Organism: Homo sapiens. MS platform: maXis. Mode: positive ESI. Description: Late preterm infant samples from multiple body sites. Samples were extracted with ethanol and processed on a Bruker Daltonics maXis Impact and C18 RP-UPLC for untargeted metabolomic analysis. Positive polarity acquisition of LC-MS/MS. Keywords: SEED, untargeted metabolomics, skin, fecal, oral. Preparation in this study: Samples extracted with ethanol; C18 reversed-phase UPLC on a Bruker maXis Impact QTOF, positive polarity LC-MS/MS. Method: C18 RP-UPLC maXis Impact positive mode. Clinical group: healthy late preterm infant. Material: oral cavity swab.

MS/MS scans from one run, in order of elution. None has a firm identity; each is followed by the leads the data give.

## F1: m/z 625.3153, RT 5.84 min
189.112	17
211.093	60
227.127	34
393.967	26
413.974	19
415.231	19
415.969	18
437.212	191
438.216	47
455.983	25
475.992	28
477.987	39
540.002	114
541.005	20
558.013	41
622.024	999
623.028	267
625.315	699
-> Ion formula probably C30H50NaO12+. A better scan would help confirm this. Some main peaks are unassigned, so the spectrum may be mixed.

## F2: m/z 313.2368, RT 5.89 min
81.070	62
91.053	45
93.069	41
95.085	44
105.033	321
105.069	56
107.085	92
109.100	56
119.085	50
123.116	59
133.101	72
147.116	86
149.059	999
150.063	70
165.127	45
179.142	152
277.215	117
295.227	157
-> C18H33O4+; most likely C18H32O4 as [M+H]+. No structure assigned.
Annotated peaks: 295.227 C18H31O3+; 277.215 C18H29O2+; 179.142 C12H19O+; 165.127 C11H17O+; 149.059 C9H9O2+; 147.116 C11H15+; 133.101 C10H13+; 123.116 C9H15+; 119.085 C9H11+; 109.100 C8H13+; 107.085 C8H11+; 105.069 C8H9+; 105.033 C7H5O+; 95.085 C7H11+; 93.069 C7H9+; 91.053 C7H7+; 81.070 C6H9+

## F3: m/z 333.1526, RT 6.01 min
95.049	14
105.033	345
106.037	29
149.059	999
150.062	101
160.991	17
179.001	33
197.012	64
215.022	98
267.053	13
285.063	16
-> [M+NH4]+ of C18H18O5; best candidate, uncertain: Diethylene glycol dibenzoate, O=C(OCCOCCOC(=O)c1ccccc1)c1ccccc1. The selected precursor is its M+1 isotope peak.

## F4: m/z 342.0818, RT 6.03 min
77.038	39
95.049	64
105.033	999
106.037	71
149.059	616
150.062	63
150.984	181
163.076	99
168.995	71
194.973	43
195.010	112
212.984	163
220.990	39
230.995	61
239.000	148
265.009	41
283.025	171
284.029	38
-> Probably not a sample metabolite as such: calcium adduct ion, CaC17H19N2OCl+.

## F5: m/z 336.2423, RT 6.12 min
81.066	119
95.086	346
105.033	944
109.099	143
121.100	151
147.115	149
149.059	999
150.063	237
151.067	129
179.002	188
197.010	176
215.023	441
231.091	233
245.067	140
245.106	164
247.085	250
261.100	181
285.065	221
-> Small ions: 95.086 C7H11+.

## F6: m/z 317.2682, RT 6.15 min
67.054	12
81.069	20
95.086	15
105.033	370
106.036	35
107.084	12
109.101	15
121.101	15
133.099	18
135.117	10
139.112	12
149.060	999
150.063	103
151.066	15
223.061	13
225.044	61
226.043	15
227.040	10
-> C18H37O4+; most likely C18H36O4 as [M+H]+. No structure assigned.

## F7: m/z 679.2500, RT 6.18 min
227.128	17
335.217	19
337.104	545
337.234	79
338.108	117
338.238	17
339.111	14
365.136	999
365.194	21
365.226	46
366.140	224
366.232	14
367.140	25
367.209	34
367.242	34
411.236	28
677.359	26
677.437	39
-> Ion formula probably C38H40NaO10+. Another ion of the same compound would help confirm this.

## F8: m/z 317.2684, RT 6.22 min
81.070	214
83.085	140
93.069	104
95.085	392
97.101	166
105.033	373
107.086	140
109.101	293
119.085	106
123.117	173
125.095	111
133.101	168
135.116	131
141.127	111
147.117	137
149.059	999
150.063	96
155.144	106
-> Ion formula C18H37O4+; adduct and structure open. Likely class: Fatty Acyls.
Annotated peaks: 155.144 C10H19O+; 147.117 C11H15+; 141.127 C9H17O+; 135.116 C10H15+; 133.101 C10H13+; 125.095 C8H13O+; 123.117 C9H15+; 119.085 C9H11+; 109.101 C8H13+; 107.086 C8H11+; 97.101 C7H13+; 95.085 C7H11+; 93.069 C7H9+; 83.085 C6H11+; 81.070 C6H9+

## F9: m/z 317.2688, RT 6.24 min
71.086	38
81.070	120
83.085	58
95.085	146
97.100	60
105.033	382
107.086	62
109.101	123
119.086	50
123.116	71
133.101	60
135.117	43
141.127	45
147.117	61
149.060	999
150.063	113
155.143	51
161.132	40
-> C18H37O4+; most likely C18H36O4 as [M+H]+. No structure assigned.

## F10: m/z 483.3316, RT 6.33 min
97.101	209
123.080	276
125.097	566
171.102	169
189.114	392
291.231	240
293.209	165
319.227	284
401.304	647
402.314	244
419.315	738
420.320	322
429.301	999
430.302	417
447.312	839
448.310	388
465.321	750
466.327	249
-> C27H47O7+; most likely C27H46O7 as [M+H]+. No structure assigned.
Annotated peaks: 465.321 C27H45O6+; 447.312 C27H43O5+; 429.301 C27H41O4+; 419.315 C26H43O4+; 401.304 C26H41O3+; 319.227 C20H31O3+; 293.209 C18H29O3+; 291.231 C19H31O2+; 171.102 C9H15O3+; 125.097 C8H13O+; 123.080 C8H11O+; 97.101 C7H13+

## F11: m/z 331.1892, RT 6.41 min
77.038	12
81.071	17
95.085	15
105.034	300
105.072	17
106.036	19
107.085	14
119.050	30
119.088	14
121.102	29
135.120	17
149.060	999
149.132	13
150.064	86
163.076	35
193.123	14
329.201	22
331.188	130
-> [M+Na]+ of C18H28O4; best candidate, uncertain: 2-(2-heptoxyethoxy)ethyl benzoate, CCCCCCCOCCOCCOC(=O)c1ccccc1.
Chance of each structure for C18H28O4 [M+Na]+: 2-(2-heptoxyethoxy)ethyl benzoate, CCCCCCCOCCOCCOC(=O)c1ccccc1 (58%); something else (42%)
Annotated peaks: 331.188 C18H28NaO4+ precursor; 149.060 C9H9O2+; 105.034 C7H5O+

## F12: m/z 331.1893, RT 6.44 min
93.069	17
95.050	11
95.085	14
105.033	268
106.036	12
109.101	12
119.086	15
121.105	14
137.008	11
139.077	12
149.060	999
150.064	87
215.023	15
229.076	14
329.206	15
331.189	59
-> [M+Na]+ of C18H28O4; best candidate, uncertain: 2-(2-heptoxyethoxy)ethyl benzoate, CCCCCCCOCCOCCOC(=O)c1ccccc1.
Chance of each structure for C18H28O4 [M+Na]+: 2-(2-heptoxyethoxy)ethyl benzoate, CCCCCCCOCCOCCOC(=O)c1ccccc1 (57%); something else (43%)
Annotated peaks: 331.189 C18H28NaO4+ precursor; 149.060 C9H9O2+; 105.033 C7H5O+

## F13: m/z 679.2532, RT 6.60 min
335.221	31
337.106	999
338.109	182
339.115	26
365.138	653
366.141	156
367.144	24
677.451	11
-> Ion formula probably C38H40NaO10+. Another ion of the same compound would help confirm this.

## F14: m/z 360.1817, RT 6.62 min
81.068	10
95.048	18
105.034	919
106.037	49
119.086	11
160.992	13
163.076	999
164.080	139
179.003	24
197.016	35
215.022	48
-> [M+NH4]+ of C20H22O5; best candidate, uncertain: Di(propylene glycol) dibenzoate, CC(COCC(C)OC(=O)c1ccccc1)OC(=O)c1ccccc1. Likely class: Benzene and substituted derivatives.
Chance of each structure for C20H22O5 [M+NH4]+: Di(propylene glycol) dibenzoate, CC(COCC(C)OC(=O)c1ccccc1)OC(=O)c1ccccc1 (63%); 2-(2-benzoyloxypropoxy)propyl benzoate, CC(COC(=O)c1ccccc1)OCC(C)OC(=O)c1ccccc1 (14%); 2-(1-benzoyloxypropan-2-yloxy)propyl benzoate, CC(COC(=O)c1ccccc1)OC(C)COC(=O)c1ccccc1 (6%); 3-(3-benzoyloxypropoxy)propyl benzoate, O=C(OCCCOCCCOC(=O)c1ccccc1)c1ccccc1 (4%); something else (13%)
Annotated peaks: 163.076 C10H11O2+; 105.034 C7H5O+

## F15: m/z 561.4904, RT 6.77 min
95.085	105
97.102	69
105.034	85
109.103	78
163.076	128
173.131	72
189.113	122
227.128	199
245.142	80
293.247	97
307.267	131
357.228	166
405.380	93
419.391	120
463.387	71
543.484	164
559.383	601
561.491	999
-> Ion formula probably C36H65O4+. A better scan would help confirm this.

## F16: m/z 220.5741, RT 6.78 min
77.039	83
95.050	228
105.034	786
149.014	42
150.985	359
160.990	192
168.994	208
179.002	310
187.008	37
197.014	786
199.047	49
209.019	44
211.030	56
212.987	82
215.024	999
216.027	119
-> Unknown.

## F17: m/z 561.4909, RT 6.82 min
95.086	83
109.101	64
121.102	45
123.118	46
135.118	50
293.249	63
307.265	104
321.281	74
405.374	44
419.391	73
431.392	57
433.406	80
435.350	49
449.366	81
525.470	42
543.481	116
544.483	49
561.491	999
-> Ion formula probably C36H65O4+. Likely class: Fatty Acyls.
Annotated peaks: 561.491 C36H65O4+ precursor; 543.481 C36H63O3+; 525.470 C36H61O2+; 449.366 C28H49O4+; 435.350 C27H47O4+; 433.406 C29H53O2+; 431.392 C29H51O2+; 419.391 C28H51O2+; 405.374 C27H49O2+; 321.281 C21H37O2+; 307.265 C20H35O2+; 293.249 C19H33O2+; 135.118 C10H15+; 123.118 C9H15+; 121.102 C9H13+; 109.101 C8H13+; 95.086 C7H11+

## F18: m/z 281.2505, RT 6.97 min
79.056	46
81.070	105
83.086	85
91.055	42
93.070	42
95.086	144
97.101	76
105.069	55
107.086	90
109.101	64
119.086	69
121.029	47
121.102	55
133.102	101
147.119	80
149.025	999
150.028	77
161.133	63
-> Ion formula C18H33O2+; adduct and structure open. Some main peaks are unassigned, so the spectrum may be mixed.

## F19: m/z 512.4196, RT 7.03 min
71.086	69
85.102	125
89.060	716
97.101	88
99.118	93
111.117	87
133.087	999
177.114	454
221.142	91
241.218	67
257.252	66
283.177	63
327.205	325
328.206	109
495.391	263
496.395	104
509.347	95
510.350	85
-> Ion formula C26H58NO8+; adduct and structure open. Likely class: Organooxygen compounds. A better scan would help confirm this.
Annotated peaks: 495.391 C26H55O8+; 283.177 C12H27O7+; 241.218 C15H29O2+; 133.087 C6H13O3+; 111.117 C8H15+; 99.118 C7H15+; 97.101 C7H13+; 89.060 C4H9O2+; 85.102 C6H13+; 71.086 C5H11+

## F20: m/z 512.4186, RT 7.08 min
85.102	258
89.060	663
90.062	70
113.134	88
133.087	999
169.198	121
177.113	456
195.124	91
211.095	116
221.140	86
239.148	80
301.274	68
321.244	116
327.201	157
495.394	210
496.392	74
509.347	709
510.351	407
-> C26H58NO8+; most likely C26H54O8 as [M+NH4]+. No structure assigned. Likely class: Organooxygen compounds.
Chance of each structure for C26H54O8 [M+NH4]+: Dodecylheptaglycol, CCCCCCCCCCCCOCCOCCOCCOCCOCCOCCOCCO (43%); CCCCCCOCCOCCOCCOCCOCCOCCOCCOCCCCCC (4%); CCCCCCCC(CCCC)OCCOCCOCCOCCOCCOCCOCCO (3%); something else (50%)
Annotated peaks: 327.201 C14H31O8+; 239.148 C10H23O6+; 211.095 C11H15O4+; 195.124 C8H19O5+; 177.113 C8H17O4+; 133.087 C6H13O3+; 113.134 C8H17+; 89.060 C4H9O2+; 85.102 C6H13+

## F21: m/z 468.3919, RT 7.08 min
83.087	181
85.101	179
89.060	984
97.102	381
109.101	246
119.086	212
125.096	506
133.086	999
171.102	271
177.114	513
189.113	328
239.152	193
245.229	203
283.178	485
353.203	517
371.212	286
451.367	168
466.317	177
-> Ion formula probably C24H54NO7+. A better scan would help confirm this.
Annotated peaks: 451.367 C24H51O7+; 189.113 C9H17O4+; 171.102 C9H15O3+; 125.096 C8H13O+; 119.086 C9H11+; 109.101 C8H13+; 97.102 C7H13+; 85.101 C6H13+; 83.087 C6H11+

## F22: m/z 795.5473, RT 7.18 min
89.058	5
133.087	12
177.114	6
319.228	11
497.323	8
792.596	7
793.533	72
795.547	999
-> Ion formula probably C39H80NaO14+. Another ion of the same compound would help confirm this.

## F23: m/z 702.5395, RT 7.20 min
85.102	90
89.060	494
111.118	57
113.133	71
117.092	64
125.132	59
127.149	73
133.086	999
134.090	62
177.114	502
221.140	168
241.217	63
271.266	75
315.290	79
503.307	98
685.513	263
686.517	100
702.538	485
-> Tentatively CCCCCCCCCCCCCOCCOCCOCCOCCOCCOCCOCCOCCOCCOCCOCCO or a related isomer (C35H72O12, [M+NH4]+). Likely class: Organooxygen compounds.
Chance of each structure for C35H72O12 [M+NH4]+: CCCCCCCCCCCCCOCCOCCOCCOCCOCCOCCOCCOCCOCCOCCOCCO (41%); CC(C)CCCCCCCCCCOCCOCCOCCOCCOCCOCCOCCOCCOCCOCCOCCO (7%); something else (52%)
Annotated peaks: 702.538 C35H76NO12+ precursor; 685.513 C35H73O12+; 503.307 C22H47O12+; 315.290 C19H39O3+; 241.217 C15H29O2+; 221.140 C10H21O5+; 177.114 C8H17O4+; 133.086 C6H13O3+; 127.149 C9H19+; 125.132 C9H17+; 117.092 C6H13O2+; 113.133 C8H17+; 111.118 C8H15+; 89.060 C4H9O2+; 85.102 C6H13+

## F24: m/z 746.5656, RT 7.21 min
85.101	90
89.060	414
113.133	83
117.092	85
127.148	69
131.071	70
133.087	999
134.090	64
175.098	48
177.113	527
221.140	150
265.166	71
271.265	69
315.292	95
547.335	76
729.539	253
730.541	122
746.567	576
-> Ion formula probably C37H80NO13+. A better scan would help confirm this.
Chance of each structure for C37H76O13 [M+NH4]+: CCCCCCCCCCCCCOCCOCCOCCOCCOCCOCCOCCOCCOCCOCCOCCOCCO (28%); something else (72%)
Annotated peaks: 746.567 C37H80NO13+ precursor; 729.539 C37H77O13+; 547.335 C24H51O13+; 271.265 C17H35O2+; 265.166 C12H25O6+; 221.140 C10H21O5+; 177.113 C8H17O4+; 175.098 C8H15O4+; 133.087 C6H13O3+; 131.071 C6H11O3+; 127.148 C9H19+; 117.092 C6H13O2+; 113.133 C8H17+; 89.060 C4H9O2+; 85.101 C6H13+

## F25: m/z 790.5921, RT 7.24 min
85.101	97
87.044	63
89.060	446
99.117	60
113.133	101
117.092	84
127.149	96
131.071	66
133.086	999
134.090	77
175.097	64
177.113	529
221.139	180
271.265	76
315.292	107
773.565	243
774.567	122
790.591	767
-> C39H84NO14+; most likely C39H80O14 as [M+NH4]+. No structure assigned. Likely class: Organooxygen compounds.
Chance of each structure for C39H80O14 [M+NH4]+: CCCCCCCCCCCCCOCCOCCOCCOCCOCCOCCOCCOCCOCCOCCOCCOCCOCCO (37%); CC(C)CCCCCCCCCCOCCOCCOCCOCCOCCOCCOCCOCCOCCOCCOCCOCCOCCO (6%); something else (57%)
Annotated peaks: 790.591 C39H84NO14+ precursor; 773.565 C39H81O14+; 271.265 C17H35O2+; 221.139 C10H21O5+; 177.113 C8H17O4+; 175.097 C8H15O4+; 133.086 C6H13O3+; 131.071 C6H11O3+; 127.149 C9H19+; 117.092 C6H13O2+; 113.133 C8H17+; 99.117 C7H15+; 89.060 C4H9O2+; 87.044 C4H7O2+; 85.101 C6H13+
